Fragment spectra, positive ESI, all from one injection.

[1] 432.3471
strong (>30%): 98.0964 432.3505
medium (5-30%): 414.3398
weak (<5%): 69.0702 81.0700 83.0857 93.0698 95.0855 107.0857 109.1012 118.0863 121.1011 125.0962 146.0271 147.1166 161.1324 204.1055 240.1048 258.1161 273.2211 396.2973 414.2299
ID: By mass alone: 161.1324 C12H17+, 125.0962 C8H13O+, 118.0863 C5H12NO2+, 109.1012 C8H13+, 107.0857 C8H11+, 98.0964 C6H12N+, 95.0855 C7H11+, 93.0698 C7H9+, 83.0857 C6H11+, 81.0700 C6H9+, 69.0702 C5H9+. No confident formula. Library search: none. Retention 4.1 min.

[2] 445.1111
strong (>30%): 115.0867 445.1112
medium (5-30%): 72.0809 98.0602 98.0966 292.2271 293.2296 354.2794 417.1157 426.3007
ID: Neutral losses: CO to 417.1157. By mass alone: 115.0867 C5H11N2O+, 98.0966 C6H12N+, 98.0602 C5H8NO+, 72.0809 C4H10N+. No confident formula. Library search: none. Retention 3.3 min.

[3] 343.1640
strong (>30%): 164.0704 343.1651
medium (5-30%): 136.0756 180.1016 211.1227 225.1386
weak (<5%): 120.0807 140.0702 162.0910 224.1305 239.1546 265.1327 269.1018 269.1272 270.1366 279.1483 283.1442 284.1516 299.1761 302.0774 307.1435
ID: Neutral losses: C5H8O4 to 211.1227. By mass alone: 162.0910 C10H12NO+, 136.0756 C8H10NO+. Commonly read as 136.0756 (tyrosine immonium), though other structures fit. No confident formula. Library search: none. Retention 3.9 min.

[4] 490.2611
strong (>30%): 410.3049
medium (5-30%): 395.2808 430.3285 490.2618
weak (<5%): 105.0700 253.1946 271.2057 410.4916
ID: Best ion formula, uncertain: C27H40NO5S+. This ion alone may not settle the call. Retention 3.8 min.
Peak formulas, by exact mass: 410.3049 C27H40NO2+; 490.2618 C27H40NO5S+ (precursor)

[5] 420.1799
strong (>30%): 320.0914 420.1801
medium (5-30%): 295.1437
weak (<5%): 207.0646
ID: Best ion formula, uncertain: C25H26NO5+. This ion alone may not settle the call. Retention 3.8 min.
Peak formulas, by exact mass: 320.0914 C19H14NO4+; 420.1801 C25H26NO5+ (precursor)

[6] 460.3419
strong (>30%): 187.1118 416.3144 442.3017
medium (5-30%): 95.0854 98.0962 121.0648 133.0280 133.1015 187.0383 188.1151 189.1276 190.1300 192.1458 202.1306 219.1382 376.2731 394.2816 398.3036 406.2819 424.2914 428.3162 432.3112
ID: Best ion formula, uncertain: C28H46NO4+. Retention 3.7 min.

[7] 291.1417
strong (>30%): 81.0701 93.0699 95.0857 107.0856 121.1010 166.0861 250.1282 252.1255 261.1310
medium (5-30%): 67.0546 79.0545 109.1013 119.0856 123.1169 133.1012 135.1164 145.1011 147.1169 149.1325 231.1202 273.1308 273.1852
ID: Neutral losses: H2O to 273.1308, CH2O to 261.1310, C2H4O2 to 231.1202. By mass alone: 166.0861 C9H12NO2+, 149.1325 C11H17+, 147.1169 C11H15+, 145.1011 C11H13+, 133.1012 C10H13+, 123.1169 C9H15+, 119.0856 C9H11+, 109.1013 C8H13+, 107.0856 C8H11+, 95.0857 C7H11+, 93.0699 C7H9+, 81.0701 C6H9+, 79.0545 C6H7+, 67.0546 C5H7+. No confident formula. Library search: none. Retention 4.6 min.

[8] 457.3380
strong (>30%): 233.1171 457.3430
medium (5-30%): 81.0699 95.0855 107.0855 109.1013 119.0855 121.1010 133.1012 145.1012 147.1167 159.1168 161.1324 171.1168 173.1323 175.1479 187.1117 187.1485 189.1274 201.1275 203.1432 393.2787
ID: By mass alone: 173.1323 C13H17+, 171.1168 C13H15+, 161.1324 C12H17+, 159.1168 C12H15+, 147.1167 C11H15+, 145.1012 C11H13+, 133.1012 C10H13+, 119.0855 C9H11+, 109.1013 C8H13+, 107.0855 C8H11+, 95.0855 C7H11+, 81.0699 C6H9+. No confident formula. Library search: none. Retention 4.4 min.

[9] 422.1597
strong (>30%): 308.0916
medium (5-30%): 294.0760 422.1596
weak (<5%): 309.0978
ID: C24H24NO6+; most likely C24H23NO6 as [M+H]+. No structure assigned. Retention 4.2 min.
Peak formulas, by exact mass: 294.0760 C17H12NO4+; 308.0916 C18H14NO4+; 422.1596 C24H24NO6+ (precursor)

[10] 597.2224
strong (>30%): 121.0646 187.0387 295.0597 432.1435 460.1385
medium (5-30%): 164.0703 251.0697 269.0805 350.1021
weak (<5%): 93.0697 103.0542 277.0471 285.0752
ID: Tentatively Cannabisin B, O=C(NCCc1ccc(O)cc1)C1=Cc2cc(O)c(O)cc2C(c2ccc(O)c(O)c2)C1C(=O)NCCc1ccc(O)cc1 (C34H32N2O8, [M+H]+). Retention 3.6 min.
Peak formulas, by exact mass: 93.0697 C7H9+; 121.0646 C8H9O+; 164.0703 C9H10NO2+; 187.0387 C11H7O3+; 251.0697 C16H11O3+; 269.0805 C16H13O4+; 295.0597 C17H11O5+; 350.1021 C20H16NO5+; 432.1435 C25H22NO6+; 460.1385 C26H22NO7+
Chance of each structure for C34H32N2O8 [M+H]+: Cannabisin B, O=C(NCCc1ccc(O)cc1)C1=Cc2cc(O)c(O)cc2C(c2ccc(O)c(O)c2)C1C(=O)NCCc1ccc(O)cc1 (53%); O=C(C=C1c2ccc(O)c(O)c2C(c2ccc(O)c(O)c2)C1C(=O)NCCc1ccc(O)cc1)NCCc1ccc(O)cc1 (5%); O=C(C=C1c2cc(O)c(O)cc2C(c2ccc(O)c(O)c2)C1C(=O)NCCc1ccc(O)cc1)NCCc1ccc(O)cc1 (4%); O=C(NCCc1ccc(O)cc1)C1C(=Cc2ccc(O)c(O)c2)C(=O)N(CCc2ccc(O)cc2)C1c1ccc(O)c(O)c1 (3%); other (35%)

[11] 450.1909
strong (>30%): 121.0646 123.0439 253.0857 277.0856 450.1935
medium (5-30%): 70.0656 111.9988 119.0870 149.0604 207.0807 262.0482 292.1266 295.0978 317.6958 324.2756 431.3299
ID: Best ion formula, uncertain: C26H28NO6+. Retention 3.4 min.
Peak formulas, by exact mass: 70.0656 C4H8N+; 121.0646 C8H9O+; 123.0439 C7H7O2+; 149.0604 C9H9O2+; 207.0807 C15H11O+; 253.0857 C16H13O3+; 277.0856 C18H13O3+; 450.1935 C26H28NO6+ (precursor)

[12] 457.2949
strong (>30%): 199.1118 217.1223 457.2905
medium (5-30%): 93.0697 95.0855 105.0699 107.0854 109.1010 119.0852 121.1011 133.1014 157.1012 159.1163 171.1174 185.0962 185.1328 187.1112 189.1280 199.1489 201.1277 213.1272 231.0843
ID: By mass alone: 159.1163 C12H15+, 157.1012 C12H13+, 133.1014 C10H13+, 119.0852 C9H11+, 109.1010 C8H13+, 107.0854 C8H11+, 105.0699 C8H9+, 95.0855 C7H11+, 93.0697 C7H9+. No confident formula. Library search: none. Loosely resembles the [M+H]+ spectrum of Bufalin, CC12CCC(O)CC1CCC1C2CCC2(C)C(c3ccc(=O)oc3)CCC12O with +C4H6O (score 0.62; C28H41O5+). Retention 3.9 min.

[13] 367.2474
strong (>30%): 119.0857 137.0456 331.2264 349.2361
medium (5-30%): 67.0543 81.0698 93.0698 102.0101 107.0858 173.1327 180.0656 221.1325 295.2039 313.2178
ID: Best ion formula, uncertain: C21H35O5+. Retention 3.5 min.
Peak formulas, by exact mass: 67.0543 C5H7+; 81.0698 C6H9+; 93.0698 C7H9+; 107.0858 C8H11+; 119.0857 C9H11+; 173.1327 C13H17+; 331.2264 C21H31O3+

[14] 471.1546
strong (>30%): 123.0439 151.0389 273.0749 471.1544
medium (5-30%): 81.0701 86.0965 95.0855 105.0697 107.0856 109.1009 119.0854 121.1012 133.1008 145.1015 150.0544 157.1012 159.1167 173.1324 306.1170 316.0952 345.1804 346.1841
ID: By mass alone: 173.1324 C13H17+, 159.1167 C12H15+, 157.1012 C12H13+, 150.0544 C8H8NO2+, 145.1015 C11H13+, 133.1008 C10H13+, 123.0439 C7H7O2+, 119.0854 C9H11+, 109.1009 C8H13+, 107.0856 C8H11+, 105.0697 C8H9+, 95.0855 C7H11+, 86.0965 C5H12N+, 81.0701 C6H9+. No confident formula. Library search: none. Retention 3.7 min.

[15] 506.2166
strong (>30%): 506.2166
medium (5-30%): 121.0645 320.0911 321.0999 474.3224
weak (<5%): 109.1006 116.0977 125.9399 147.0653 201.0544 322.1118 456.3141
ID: By mass alone: 147.0653 C6H11O4+, 121.0645 C8H9O+, 109.1006 C8H13+. No confident formula. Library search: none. Retention 4.1 min.

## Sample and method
Source given for the study: environmental samples
Mass spectrometer: Q Exactive
Sample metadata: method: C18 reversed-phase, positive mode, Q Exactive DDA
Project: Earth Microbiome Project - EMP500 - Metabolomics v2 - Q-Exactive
